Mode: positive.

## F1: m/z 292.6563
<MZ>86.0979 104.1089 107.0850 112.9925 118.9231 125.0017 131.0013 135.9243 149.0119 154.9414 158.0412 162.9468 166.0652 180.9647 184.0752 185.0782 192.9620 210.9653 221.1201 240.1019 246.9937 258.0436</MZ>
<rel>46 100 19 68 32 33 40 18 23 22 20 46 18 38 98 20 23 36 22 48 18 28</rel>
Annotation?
Small ions: 86.0979 C5H12N+. tR 7.4 min.

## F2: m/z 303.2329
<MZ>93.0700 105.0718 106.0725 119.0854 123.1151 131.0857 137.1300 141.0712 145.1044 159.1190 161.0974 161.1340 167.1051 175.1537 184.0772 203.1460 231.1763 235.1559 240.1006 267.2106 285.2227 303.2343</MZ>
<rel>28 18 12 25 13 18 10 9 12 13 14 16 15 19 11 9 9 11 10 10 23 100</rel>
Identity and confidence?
Mass differences fit H2O to 285.2227. Formula candidates: C20H31O2+ 0.91. If C20H31O2+: fragments: 285.2227 C20H29O+, 267.2106 C20H27+, 231.1763 C16H23O+, 161.1340 C12H17+, 161.0974 C11H13O+, 141.0712 C11H9+, 131.0857 C10H11+, 119.0854 C9H11+, 93.0700 C7H9+. tR 7.5 min.

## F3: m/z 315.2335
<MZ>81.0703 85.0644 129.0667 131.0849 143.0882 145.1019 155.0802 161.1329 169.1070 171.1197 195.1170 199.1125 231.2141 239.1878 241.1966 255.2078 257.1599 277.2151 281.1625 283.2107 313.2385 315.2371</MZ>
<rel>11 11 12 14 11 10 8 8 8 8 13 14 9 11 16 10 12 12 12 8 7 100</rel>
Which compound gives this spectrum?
Small ions: 161.1329 C12H17+, 145.1019 C11H13+, 81.0703 C6H9+. tR 7.3 min.

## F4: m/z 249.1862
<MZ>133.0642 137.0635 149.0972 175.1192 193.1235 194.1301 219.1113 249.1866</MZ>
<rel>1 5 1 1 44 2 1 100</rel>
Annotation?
Likely 3',5'-Bis(tert-butyl)-4'-hydroxyacetophenone, CC(=O)c1cc(C(C)(C)C)c(O)c(C(C)(C)C)c1 (C16H24O2, [M+H]+). tR 7.3 min.
Possible structures for C16H24O2 [M+H]+ (probability): 0.75 3',5'-Bis(tert-butyl)-4'-hydroxyacetophenone, CC(=O)c1cc(C(C)(C)C)c(O)c(C(C)(C)C)c1 | 0.04 1-(3,5-dibutyl-4-hydroxyphenyl)ethanone, CCCCc1cc(C(C)=O)cc(CCCC)c1O | 0.21 not listed
Fragment ions: 193.1235 C12H17O2+ (*c1cc(C(C)=O)cc(C(C)(C)C)c1O) | 249.1866 precursor

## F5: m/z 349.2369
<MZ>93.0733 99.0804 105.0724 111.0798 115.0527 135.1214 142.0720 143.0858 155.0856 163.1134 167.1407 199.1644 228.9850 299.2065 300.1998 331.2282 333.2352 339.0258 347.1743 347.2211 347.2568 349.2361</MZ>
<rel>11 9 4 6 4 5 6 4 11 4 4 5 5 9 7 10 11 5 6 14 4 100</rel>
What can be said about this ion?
Mass differences fit H2O to 331.2282. Small ions: 163.1134 C11H15O+, 143.0858 C11H11+. tR 7.2 min.

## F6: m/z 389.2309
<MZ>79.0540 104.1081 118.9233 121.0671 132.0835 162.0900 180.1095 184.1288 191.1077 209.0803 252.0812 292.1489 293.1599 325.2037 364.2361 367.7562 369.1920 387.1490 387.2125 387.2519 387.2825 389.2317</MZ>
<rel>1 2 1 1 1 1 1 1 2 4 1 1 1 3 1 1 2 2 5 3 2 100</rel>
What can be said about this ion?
Composition C21H34NaO5+; not identified further. A better scan would help confirm this. tR 7.2 min.

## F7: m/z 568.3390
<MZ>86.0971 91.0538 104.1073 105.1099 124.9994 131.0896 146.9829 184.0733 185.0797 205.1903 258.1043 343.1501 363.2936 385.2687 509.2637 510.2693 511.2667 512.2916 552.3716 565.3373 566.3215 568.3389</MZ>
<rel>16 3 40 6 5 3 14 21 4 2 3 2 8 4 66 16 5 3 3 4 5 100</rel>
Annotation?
Likely formula C28H52NO7P ([M+Na]+, ion C28H52NNaO7P+). Class: Glycerophospholipids. tR 7.4 min.
Fragment ions: 86.0971 C5H12N+ | 91.0538 C7H7+ | 104.1073 C5H14NO+ | 146.9829 C2H5NaO4P+ | 185.0797 C7H14NaO4+ | 509.2637 C25H43NaO7P+ | 568.3389 precursor

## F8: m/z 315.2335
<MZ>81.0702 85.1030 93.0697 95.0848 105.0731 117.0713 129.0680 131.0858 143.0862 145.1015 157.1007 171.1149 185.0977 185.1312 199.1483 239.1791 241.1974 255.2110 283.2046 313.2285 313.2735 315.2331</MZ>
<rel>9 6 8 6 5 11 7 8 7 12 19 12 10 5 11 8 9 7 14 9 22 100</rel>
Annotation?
Composition C21H31O2+; not identified further. tR 7.2 min.

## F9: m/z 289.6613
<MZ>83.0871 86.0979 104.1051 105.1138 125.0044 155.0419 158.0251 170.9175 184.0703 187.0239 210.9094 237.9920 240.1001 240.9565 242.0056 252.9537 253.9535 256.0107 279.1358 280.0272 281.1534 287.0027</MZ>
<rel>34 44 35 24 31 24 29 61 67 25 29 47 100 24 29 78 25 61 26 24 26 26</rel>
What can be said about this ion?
Small ions: 86.0979 C5H12N+, 83.0871 C6H11+. tR 7.6 min.

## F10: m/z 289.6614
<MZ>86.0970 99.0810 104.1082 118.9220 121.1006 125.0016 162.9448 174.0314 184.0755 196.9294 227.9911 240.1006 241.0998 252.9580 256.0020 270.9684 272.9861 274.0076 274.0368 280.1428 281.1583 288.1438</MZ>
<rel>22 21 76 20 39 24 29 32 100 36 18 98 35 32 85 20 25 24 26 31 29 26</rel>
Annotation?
Small ions: 86.0970 C5H12N+. tR 7.5 min.

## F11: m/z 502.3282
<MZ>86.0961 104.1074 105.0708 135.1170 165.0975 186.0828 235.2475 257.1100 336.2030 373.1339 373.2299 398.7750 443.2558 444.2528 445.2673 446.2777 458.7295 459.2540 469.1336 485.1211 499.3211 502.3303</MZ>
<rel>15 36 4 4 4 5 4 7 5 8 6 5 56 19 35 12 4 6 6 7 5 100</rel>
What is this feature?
A weak lead: LPC O-16:1, C24H50NO6P, [M+Na]+. tR 7.6 min.
Fragment ions: 86.0961 C5H12N+ | 104.1074 C5H14NO+ | 105.0708 C8H9+ | 135.1170 C10H15+ | 443.2558 C21H41NaO6P+ | 444.2528 C20H40NNaO6P+ | 502.3303 precursor

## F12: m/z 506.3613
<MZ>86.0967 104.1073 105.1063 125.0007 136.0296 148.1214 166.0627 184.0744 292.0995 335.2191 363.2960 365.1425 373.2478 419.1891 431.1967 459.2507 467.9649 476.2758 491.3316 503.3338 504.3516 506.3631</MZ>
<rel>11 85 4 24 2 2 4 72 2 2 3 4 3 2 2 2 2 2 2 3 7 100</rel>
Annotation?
Probably LPC O-18:2, C26H52NO6P, as [M+H]+. tR 7.2 min.
Fragment ions: 86.0967 C5H12N+ | 104.1073 C5H14NO+ | 125.0007 C2H6O4P+ | 166.0627 C5H13NO3P+ | 184.0744 C5H15NO4P+ | 506.3631 precursor

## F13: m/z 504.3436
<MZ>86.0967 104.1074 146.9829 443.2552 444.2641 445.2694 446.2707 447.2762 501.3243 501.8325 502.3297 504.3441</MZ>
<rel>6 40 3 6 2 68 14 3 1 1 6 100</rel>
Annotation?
A weak lead: LPC O-16:0, C24H52NO6P, [M+Na]+. tR 7.5 min.
Fragment ions: 86.0967 C5H12N+ | 104.1074 C5H14NO+ | 146.9829 C2H5NaO4P+ | 445.2694 C21H43NaO6P+ | 504.3441 precursor

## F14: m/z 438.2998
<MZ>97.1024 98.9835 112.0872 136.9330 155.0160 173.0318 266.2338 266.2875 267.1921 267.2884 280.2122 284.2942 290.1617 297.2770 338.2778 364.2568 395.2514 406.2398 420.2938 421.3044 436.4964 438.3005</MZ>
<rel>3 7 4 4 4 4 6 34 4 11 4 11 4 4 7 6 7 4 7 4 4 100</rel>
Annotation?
A weak lead: LPE O-16:1, C21H44NO6P, [M+H]+. tR 7.5 min.

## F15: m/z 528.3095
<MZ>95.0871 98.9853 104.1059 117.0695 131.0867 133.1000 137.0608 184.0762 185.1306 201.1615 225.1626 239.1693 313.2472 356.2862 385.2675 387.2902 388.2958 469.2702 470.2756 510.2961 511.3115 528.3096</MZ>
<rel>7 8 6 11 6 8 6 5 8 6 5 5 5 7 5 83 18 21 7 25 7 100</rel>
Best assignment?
Ion formula probably C27H47NO7P+. tR 7.2 min.
Fragment ions: 95.0871 C7H11+ | 98.9853 H4O4P+ | 117.0695 C9H9+ | 131.0867 C10H11+ | 137.0608 C8H9O2+ | 184.0762 C12H10NO+ | 225.1626 C10H26O3P+ | 387.2902 C25H39O3+ | 528.3096 precursor

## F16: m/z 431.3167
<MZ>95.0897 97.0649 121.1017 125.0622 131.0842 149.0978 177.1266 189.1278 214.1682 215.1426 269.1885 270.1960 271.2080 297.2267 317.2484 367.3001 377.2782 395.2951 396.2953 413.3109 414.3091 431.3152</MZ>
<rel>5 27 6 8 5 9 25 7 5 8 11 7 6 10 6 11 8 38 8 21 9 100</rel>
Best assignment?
Composition C27H43O4+; not identified further. tR 7.2 min.

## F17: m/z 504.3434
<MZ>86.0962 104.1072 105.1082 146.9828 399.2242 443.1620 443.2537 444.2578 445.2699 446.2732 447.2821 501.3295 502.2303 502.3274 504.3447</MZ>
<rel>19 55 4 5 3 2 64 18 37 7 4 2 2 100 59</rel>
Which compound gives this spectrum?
Composition C24H52NNaO6P+; not identified further. tR 7.6 min.

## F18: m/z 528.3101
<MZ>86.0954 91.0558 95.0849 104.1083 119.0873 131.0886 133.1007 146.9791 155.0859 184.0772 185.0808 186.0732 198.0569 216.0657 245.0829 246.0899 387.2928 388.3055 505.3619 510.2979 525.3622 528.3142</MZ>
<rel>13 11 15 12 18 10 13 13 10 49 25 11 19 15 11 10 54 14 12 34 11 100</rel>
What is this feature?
Ion formula probably C27H47NO7P+. tR 7.4 min.
Fragment ions: 91.0558 C7H7+ | 95.0849 C7H11+ | 104.1083 C5H14NO+ | 119.0873 C9H11+ | 133.1007 C10H13+ | 155.0859 C12H11+ | 184.0772 C12H10NO+ | 198.0569 C12H8NO2+ | 245.0829 C14H13O4+ | 246.0899 C10H17NO4P+ | 387.2928 C25H39O3+ | 510.2979 C27H45NO6P+ | 528.3142 precursor

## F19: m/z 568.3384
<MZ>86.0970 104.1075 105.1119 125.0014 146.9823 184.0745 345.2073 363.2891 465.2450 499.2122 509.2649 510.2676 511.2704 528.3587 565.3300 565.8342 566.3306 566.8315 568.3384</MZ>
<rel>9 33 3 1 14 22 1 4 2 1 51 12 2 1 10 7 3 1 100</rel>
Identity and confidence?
Likely formula C28H52NO7P ([M+Na]+, ion C28H52NNaO7P+). tR 7.4 min.
Fragment ions: 86.0970 C5H12N+ | 104.1075 C5H14NO+ | 146.9823 C2H5NaO4P+ | 509.2649 C25H43NaO7P+ | 568.3384 precursor

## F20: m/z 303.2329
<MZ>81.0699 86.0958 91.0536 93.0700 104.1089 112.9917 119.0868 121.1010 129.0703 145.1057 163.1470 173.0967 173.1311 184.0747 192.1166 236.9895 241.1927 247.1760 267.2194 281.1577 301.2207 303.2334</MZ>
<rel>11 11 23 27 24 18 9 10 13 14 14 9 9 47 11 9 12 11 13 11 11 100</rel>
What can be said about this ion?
Small ions: 129.0703 C10H9+, 119.0868 C9H11+, 93.0700 C7H9+, 86.0958 C5H12N+, 81.0699 C6H9+. tR 7.5 min.

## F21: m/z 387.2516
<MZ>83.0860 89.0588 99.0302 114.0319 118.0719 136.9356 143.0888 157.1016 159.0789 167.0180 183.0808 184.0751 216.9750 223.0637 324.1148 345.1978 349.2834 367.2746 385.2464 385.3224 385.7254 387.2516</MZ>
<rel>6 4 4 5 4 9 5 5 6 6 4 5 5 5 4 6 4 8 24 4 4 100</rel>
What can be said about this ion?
Ion formula probably C22H36NaO4+. A better scan would help confirm this. tR 7.5 min.

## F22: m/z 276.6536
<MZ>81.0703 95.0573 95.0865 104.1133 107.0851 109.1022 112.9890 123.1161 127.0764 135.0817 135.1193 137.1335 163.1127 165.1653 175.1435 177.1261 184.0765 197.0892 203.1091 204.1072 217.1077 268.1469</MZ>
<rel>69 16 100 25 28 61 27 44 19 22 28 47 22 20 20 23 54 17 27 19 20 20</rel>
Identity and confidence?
No confident match or formula. tR 7.4 min.

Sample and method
Species: Homo sapiens
Mass spectrometer: maXis 4G
Preparation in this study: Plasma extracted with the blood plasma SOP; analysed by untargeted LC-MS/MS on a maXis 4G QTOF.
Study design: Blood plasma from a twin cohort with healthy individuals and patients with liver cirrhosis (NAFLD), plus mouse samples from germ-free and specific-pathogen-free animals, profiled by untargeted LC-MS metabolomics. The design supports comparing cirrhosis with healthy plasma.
Material: blood plasma
Clinical group: healthy
Data set: Nobel twin study blood plasma
